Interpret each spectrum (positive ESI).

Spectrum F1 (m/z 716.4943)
125.0963	100	C8H13O+
149.0961	38	C10H13O+
107.0859	33	C8H11+
461.3258	26
279.1954	26	C17H27O3+
261.1849	21	C17H25O2+
319.2267	16	C20H31O3+
167.1067	13	C10H15O2+
421.2944	13	C25H41O5+
443.3145	12
Tentatively CCC1(C2OC(C3OC(CO)(OC)C(C)CC3C)CC2C)CCC(C2(C)CCC3(CC(O)C(C)C(C(C)C(OC)C(C)C(=O)OC)O3)O2)O1 or a related isomer (C38H66O11, [M+NH4]+). It comes off at 11.5 min.
Chance of each structure for C38H66O11 [M+NH4]+: CCC1(C2OC(C3OC(CO)(OC)C(C)CC3C)CC2C)CCC(C2(C)CCC3(CC(O)C(C)C(C(C)C(OC)C(C)C(=O)OC)O3)O2)O1 (0.11); CCOC1(CO)OC(C2CC(C)C(C3(CC)CCC(C4(C)CCC5(CC(O)C(C)C(C(C)C(OC)C(C)C(=O)O)O5)O4)O3)O2)C(C)CC1C (0.04); not listed (0.85)

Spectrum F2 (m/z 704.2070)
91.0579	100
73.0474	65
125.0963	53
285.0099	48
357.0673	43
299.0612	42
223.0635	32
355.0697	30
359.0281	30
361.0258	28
Likely siloxane background ion. It comes off at 11.5 min.

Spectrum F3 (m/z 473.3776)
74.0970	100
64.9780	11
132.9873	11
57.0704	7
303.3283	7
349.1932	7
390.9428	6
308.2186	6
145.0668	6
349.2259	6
Fragments with one fitting formula: 74.0970 C4H12N+, 57.0704 C4H9+. It comes off at 11.6 min.

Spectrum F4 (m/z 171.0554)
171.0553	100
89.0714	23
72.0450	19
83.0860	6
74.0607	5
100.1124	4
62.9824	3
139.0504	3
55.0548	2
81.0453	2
Fragments with one fitting formula: 89.0714 C3H9N2O+, 81.0453 C4H5N2+, 74.0607 C3H8NO+, 55.0548 C4H7+. It comes off at 11.6 min.

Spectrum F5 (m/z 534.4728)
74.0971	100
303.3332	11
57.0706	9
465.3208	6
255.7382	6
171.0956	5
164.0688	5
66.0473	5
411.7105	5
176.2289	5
Formula candidates: C30H64NO6+ (score 0.14, explains 27%). Fragments with one fitting formula: 74.0971 C4H12N+. It comes off at 11.7 min.

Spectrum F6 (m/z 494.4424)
74.0971	100
217.2095	42
303.3314	12
57.0706	12	C4H9+
220.9863	6
464.1938	5
201.2399	5
105.1148	5
61.0329	4
337.3242	4
Ion formula probably C27H60NO6+. A better scan would help confirm this. It comes off at 11.8 min.

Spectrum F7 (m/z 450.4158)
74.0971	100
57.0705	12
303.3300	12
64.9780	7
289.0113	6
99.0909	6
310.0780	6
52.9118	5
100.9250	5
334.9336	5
Fragments with one fitting formula: 74.0971 C4H12N+, 57.0705 C4H9+. It comes off at 12.5 min.

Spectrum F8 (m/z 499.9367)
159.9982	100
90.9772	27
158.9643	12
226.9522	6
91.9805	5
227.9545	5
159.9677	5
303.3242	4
Likely inorganic or metal-containing ion. It comes off at 12.9 min.

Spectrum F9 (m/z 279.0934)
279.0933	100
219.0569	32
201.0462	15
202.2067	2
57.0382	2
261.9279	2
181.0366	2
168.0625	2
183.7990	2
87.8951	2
Ion formula probably C18H16OP+. It comes off at 12.9 min.

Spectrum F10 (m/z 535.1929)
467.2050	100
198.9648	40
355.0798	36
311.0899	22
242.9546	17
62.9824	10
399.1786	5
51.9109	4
Formula candidates: C23H36O12P+ (score 0.33, explains 83%). It comes off at 13.2 min.

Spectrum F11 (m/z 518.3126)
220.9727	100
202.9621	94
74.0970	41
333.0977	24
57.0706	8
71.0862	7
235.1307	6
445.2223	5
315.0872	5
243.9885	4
Fragments with one fitting formula: 74.0970 C4H12N+, 71.0862 C5H11+. It comes off at 13.2 min.

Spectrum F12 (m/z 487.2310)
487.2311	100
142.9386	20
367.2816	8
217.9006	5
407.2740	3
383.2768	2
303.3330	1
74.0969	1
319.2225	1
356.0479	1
Mass differences fit SO3 to 407.2740. Fragments with one fitting formula: 74.0969 C4H12N+. It comes off at 13.3 min.

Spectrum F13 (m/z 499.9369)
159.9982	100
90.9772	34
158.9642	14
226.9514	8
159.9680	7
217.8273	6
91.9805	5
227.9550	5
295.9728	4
Likely inorganic or metal-containing ion. It comes off at 13.8 min.

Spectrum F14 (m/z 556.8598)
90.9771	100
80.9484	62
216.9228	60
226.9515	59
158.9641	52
Likely inorganic or metal-containing ion. It comes off at 14.0 min.

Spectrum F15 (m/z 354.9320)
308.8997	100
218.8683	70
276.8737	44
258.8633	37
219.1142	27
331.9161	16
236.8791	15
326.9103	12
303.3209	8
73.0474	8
Likely inorganic or metal-containing ion. It comes off at 14.0 min.

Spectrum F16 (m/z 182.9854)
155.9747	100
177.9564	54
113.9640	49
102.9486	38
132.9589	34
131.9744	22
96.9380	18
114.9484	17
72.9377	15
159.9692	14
Likely inorganic or metal-containing ion. It comes off at 14.6 min.

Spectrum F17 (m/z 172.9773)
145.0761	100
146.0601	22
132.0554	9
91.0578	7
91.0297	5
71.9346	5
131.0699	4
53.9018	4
Unassigned. It comes off at 14.6 min.

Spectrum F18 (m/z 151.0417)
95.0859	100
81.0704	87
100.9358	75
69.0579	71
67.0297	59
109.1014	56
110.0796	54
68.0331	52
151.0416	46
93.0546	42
Fragments with one fitting formula: 93.0546 C3H9O3+. It comes off at 15.0 min.

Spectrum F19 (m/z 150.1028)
67.0297	100	C3H3N2+ (C5H9N lost)
150.1027	73	precursor
68.0331	70
109.0764	48	C6H9N2+ (C2H3N lost)
96.0449	24
124.0395	20
68.0268	15
68.0501	10	C4H6N+ (C4H6N2 lost)
78.0344	3
140.0343	3
Ion formula C8H12N3+; adduct and structure open. A better scan would help confirm this. It comes off at 15.3 min.

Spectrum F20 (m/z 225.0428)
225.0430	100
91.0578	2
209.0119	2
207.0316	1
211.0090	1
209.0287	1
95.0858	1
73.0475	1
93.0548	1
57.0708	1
Mass differences fit H2O to 207.0316. Fragments with one fitting formula: 93.0548 C3H9O3+. It comes off at 15.8 min.

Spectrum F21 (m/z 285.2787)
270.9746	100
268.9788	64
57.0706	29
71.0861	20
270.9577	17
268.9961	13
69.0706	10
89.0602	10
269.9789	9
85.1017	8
Ion C18H37O2+, likely [M+H]+ of C18H36O2; structure open. Some main peaks are unassigned, so the spectrum may be mixed. It comes off at 15.8 min.

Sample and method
Mass spectrometer: Q Exactive HF
Preparation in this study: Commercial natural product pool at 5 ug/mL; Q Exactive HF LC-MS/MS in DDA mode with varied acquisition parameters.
Sample: dose: 5 ug/mL; material: commercial natural products pool; method: DDA, MS2 resolution 30K
Title: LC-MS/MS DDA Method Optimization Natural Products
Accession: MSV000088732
